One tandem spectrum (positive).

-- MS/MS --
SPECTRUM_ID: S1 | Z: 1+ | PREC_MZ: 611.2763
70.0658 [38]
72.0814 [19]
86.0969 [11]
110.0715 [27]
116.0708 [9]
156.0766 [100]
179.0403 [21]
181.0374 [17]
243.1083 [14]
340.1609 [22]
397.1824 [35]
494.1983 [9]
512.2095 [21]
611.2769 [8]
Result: Candidate ion formulas, none certain: C24H43N4O14+ (94% of fragment height); C25H47N4O9S2+ (100% of fragment height). Top candidate: [M+H]+ of C24H42N4O14. If C24H43N4O14+: main product ions: 512.2095 C19H34N3O13+, 494.1983 C19H32N3O12+, 397.1824 C15H29N2O10+, 340.1609 C13H26NO9+, 156.0766 C6H10N3O2+, 116.0708 C5H10NO2+, 110.0715 C5H8N3+, 86.0969 C5H12N+, 72.0814 C4H10N+, 70.0658 C4H8N+. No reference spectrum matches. RT = 492 s Energy setting: 30.

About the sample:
Species: Mus musculus gut microbiota
Mass spectrometer: Thermo Q Exactive Orbitrap
Material: culture medium of fecal microbiota
Treatment: 13C-inulin
Dose: 4 g/L
Time: 24 h
Method: HILIC positive mode
Run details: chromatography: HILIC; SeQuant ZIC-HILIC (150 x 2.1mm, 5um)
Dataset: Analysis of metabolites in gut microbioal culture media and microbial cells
